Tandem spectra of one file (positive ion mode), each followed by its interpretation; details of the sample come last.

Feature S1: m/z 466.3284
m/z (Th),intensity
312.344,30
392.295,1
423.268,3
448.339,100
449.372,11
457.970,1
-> The ion is C23H49NO6P+. A better scan would help confirm this. Some main peaks are unassigned, so the spectrum may be mixed. Retention time: 26.9 min.

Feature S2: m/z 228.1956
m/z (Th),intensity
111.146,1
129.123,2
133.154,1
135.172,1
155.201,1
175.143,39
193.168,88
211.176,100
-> Ion formula probably C13H26NO2+. Some main peaks are unassigned, so the spectrum may be mixed. Retention time: 27.0 min.

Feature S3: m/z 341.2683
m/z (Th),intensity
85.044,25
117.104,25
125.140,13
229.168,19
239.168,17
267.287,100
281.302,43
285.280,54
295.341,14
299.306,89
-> Ion formula probably C20H37O4+. Some main peaks are unassigned, so the spectrum may be mixed. Retention time: 27.0 min.

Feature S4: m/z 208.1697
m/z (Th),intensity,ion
70.902,1,
95.128,2,
128.147,1,
147.113,3,
166.125,2,
173.164,24,
180.185,55,
182.184,2,
190.120,14,
191.142,100,C13H19O+ (loss of NH3)
-> Ion formula probably C13H22NO+. (p = 0.85). Retention time: 27.0 min.

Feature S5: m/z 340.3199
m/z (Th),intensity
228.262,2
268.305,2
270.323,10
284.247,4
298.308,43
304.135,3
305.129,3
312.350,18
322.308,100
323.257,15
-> Ion formula probably C21H42NO2+. Retention time: 27.0 min.

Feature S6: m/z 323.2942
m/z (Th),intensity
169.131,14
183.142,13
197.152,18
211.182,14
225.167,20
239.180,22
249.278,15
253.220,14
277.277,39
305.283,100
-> The ion is C21H39O2+. A better scan would help confirm this. Some main peaks are unassigned, so the spectrum may be mixed. Retention time: 27.2 min.

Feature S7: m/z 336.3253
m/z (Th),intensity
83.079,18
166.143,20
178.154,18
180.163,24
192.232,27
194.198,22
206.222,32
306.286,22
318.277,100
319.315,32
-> The ion is C22H42NO+. A better scan would help confirm this. Some main peaks are unassigned, so the spectrum may be mixed. Retention time: 27.3 min.

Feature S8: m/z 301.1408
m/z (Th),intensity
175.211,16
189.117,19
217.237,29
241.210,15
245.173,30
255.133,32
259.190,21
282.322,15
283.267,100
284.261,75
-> Ion formula probably C16H22NaO4+. A better scan would help confirm this. Some main peaks are unassigned, so the spectrum may be mixed. Retention time: 27.3 min.

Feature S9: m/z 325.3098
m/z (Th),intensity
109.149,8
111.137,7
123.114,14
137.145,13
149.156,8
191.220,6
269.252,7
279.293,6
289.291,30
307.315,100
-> The ion is C21H41O2+. A better scan would help confirm this. Some main peaks are unassigned, so the spectrum may be mixed. Retention time: 27.4 min.

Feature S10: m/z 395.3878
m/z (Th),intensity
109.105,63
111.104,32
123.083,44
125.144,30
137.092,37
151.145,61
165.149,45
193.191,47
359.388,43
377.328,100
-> The ion is C26H51O2+. A better scan would help confirm this. Some main peaks are unassigned, so the spectrum may be mixed. Retention time: 27.6 min.

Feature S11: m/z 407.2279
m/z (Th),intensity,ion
95.085,19,C7H11+
97.101,12,C7H13+
109.101,37,C8H13+
111.117,73,C8H15+
123.117,55,C9H15+
136.973,100,C3H5O2S2+
137.133,16,C10H17+
151.148,19,C11H19+
164.968,14,C4H5O3S2+
182.978,18,C4H7O4S2+
-> Ion C20H39O4S2+, likely [M+H]+ of C20H38O4S2; structure open. (p = 0.77). Retention time: 27.7 min.

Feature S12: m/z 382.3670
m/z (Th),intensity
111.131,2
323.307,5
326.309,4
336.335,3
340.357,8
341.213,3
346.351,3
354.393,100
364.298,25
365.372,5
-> Ion formula probably C24H48NO2+. A better scan would help confirm this. Some main peaks are unassigned, so the spectrum may be mixed. Retention time: 27.8 min.

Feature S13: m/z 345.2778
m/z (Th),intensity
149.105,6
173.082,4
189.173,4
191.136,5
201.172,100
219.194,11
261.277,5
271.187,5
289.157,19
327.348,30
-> The ion is C23H37O2+. A better scan would help confirm this. Some main peaks are unassigned, so the spectrum may be mixed. Retention time: 27.8 min.

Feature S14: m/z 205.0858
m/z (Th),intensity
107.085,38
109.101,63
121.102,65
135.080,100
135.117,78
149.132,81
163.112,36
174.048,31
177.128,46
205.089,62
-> Ion formula probably C12H13O3+. Retention time: 27.9 min.

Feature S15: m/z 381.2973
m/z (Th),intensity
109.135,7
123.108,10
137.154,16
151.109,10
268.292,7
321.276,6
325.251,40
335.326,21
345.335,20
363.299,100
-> Ion formula probably C21H42NaO4+. A better scan would help confirm this. Retention time: 27.9 min.

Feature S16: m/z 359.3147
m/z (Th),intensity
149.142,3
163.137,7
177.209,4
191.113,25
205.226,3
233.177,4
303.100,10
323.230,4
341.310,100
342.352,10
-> Ion formula probably C21H43O4+. A better scan would help confirm this. Some main peaks are unassigned, so the spectrum may be mixed. Retention time: 28.0 min.

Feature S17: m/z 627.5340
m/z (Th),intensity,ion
203.118,3,
227.150,3,
269.241,7,
339.338,6,
341.284,100,C24H37O+
395.342,4,
516.397,11,
609.456,8,
610.359,11,
627.543,5,
-> Ion formula probably C41H71O4+. (p = 0.82). Retention time: 28.1 min.

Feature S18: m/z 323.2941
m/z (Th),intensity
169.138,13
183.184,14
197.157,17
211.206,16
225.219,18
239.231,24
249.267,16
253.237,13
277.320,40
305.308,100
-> The ion is C21H39O2+. A better scan would help confirm this. Some main peaks are unassigned, so the spectrum may be mixed. Retention time: 28.3 min.

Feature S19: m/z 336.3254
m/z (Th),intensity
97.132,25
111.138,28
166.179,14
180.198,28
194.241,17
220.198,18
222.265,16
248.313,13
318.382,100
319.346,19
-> Ion formula probably C22H42NO+. A better scan would help confirm this. Some main peaks are unassigned, so the spectrum may be mixed. Retention time: 28.3 min.

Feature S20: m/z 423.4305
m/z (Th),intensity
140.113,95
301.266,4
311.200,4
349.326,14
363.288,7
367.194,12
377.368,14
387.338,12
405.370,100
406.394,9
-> Ion formula probably C27H55N2O+. A better scan would help confirm this. Some main peaks are unassigned, so the spectrum may be mixed. Retention time: 28.3 min.

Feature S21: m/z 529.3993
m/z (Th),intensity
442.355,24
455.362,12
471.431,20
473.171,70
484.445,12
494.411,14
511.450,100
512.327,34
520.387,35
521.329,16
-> Ion formula probably C32H53N2O4+. Some main peaks are unassigned, so the spectrum may be mixed. Retention time: 28.3 min.

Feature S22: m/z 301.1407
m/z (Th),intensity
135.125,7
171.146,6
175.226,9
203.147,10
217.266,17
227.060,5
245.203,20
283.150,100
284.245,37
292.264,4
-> Ion formula probably C16H22NaO4+. A better scan would help confirm this. Some main peaks are unassigned, so the spectrum may be mixed. Retention time: 28.4 min.

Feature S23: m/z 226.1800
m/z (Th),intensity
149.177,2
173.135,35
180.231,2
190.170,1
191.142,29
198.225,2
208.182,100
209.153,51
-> Ion formula probably C13H24NO2+. Some main peaks are unassigned, so the spectrum may be mixed. Retention time: 28.5 min.

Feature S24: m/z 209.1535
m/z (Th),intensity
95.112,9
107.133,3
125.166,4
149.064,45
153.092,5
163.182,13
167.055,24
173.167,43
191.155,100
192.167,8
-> Ion formula probably C13H21O2+. This ion alone may not settle the call. Some main peaks are unassigned, so the spectrum may be mixed. Retention time: 28.5 min.

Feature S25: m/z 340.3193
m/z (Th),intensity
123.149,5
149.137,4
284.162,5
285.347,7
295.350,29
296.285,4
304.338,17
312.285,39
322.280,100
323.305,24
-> The ion is C21H42NO2+. A better scan would help confirm this. Some main peaks are unassigned, so the spectrum may be mixed. Retention time: 28.6 min.

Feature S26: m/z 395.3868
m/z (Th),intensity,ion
95.085,40,C7H11+
97.101,53,C7H13+
99.092,28,
109.101,100,C8H13+
111.117,65,C8H15+
123.117,80,C9H15+
125.133,26,C9H17+
137.133,51,C10H17+
140.143,26,
151.148,60,C11H19+
-> Ion C26H51O2+, likely [M+H]+ of C26H50O2; structure open. (p = 0.79). Retention time: 28.6 min.

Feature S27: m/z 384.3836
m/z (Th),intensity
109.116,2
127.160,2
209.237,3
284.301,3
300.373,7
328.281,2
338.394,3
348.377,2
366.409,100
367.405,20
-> The ion is C24H50NO2+. Some main peaks are unassigned, so the spectrum may be mixed. Retention time: 28.7 min.

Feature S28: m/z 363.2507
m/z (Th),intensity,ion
109.101,1,
123.117,1,
139.000,8,C4H4NaO4+
149.024,4,
251.047,1,
251.126,37,C12H20NaO4+ (loss of C8H16)
251.198,4,C14H28NaO2+ (loss of C6H8O2)
307.110,2,
345.316,2,
363.251,100,C20H36NaO4+ precursor
-> [M+Na]+ of C20H36O4; best candidate, uncertain: Bis(2-ethylhexyl), CCCCC(CC)COC(=O)C=CC(=O)OCC(CC)CCCC. Likely class: Fatty Acyls. (p = 0.50). Retention time: 28.8 min.
Structure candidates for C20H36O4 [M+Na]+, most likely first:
Bis(2-ethylhexyl), CCCCC(CC)COC(=O)C=CC(=O)OCC(CC)CCCC 50%
2-Butenedioic acid (2Z)-, dioctyl ester, CCCCCCCCOC(=O)C=CC(=O)OCCCCCCCC 7%
bis(6-methylheptyl) (Z)-but-2-enedioate, CC(C)CCCCCOC(=O)C=CC(=O)OCCCCCC(C)C 3%
not listed 40%

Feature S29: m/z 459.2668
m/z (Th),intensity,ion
109.101,2,
149.059,3,
197.036,8,C9H10O3P+
291.078,40,C15H16O4P+ (loss of C12H24)
346.165,5,
347.141,100,C19H24O4P+ (loss of C8H16)
402.228,16,
403.200,89,
403.239,29,C24H36O3P+ (loss of C3H4O)
459.263,7,C27H40O4P+ precursor
-> Ion formula probably C27H40O4P+. (p = 0.54). Retention time: 28.9 min.

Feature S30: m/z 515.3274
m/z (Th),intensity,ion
291.079,1,
347.141,17,C19H24O4P+ (loss of C12H24)
403.204,100,C23H32O4P+ (loss of C8H16)
441.255,2,
459.266,46,C27H40O4P+ (loss of C4H8)
515.328,6,C31H48O4P+ precursor
-> Ion C31H48O4P+, likely [M+H]+ of C31H47O4P; structure open. (p = 0.85). Retention time: 29.0 min.

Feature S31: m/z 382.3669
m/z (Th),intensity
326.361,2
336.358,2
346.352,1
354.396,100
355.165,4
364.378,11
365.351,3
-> Ion formula probably C24H48NO2+. Some main peaks are unassigned, so the spectrum may be mixed. Retention time: 29.0 min.

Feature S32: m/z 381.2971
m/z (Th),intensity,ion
97.101,6,C7H13+
109.101,9,C8H13+
111.117,6,C8H15+
123.117,13,C9H15+
137.133,8,C10H17+
151.148,5,C11H19+
309.156,5,
335.330,5,
363.326,6,
381.297,100,C21H42NaO4+ precursor
-> Ion formula probably C21H42NaO4+. (p = 0.78). Retention time: 29.2 min.

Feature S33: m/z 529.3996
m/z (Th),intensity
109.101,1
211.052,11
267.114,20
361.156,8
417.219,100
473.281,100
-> Ion formula probably C32H53N2O4+. This ion alone may not settle the call. Some main peaks are unassigned, so the spectrum may be mixed. Retention time: 29.3 min.

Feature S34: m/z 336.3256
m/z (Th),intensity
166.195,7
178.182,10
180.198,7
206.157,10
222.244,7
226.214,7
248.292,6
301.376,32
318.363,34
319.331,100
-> Ion formula probably C22H42NO+. A better scan would help confirm this. Some main peaks are unassigned, so the spectrum may be mixed. Retention time: 29.3 min.

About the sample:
Organism: Homo sapiens
Instrument: LTQ Orbitrap Velos
Method: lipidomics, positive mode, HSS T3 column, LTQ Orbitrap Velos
Extract: MPLEx chloroform phase (lipids)
Material: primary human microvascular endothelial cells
Time: 48 h
Treatment: mock infection
Title: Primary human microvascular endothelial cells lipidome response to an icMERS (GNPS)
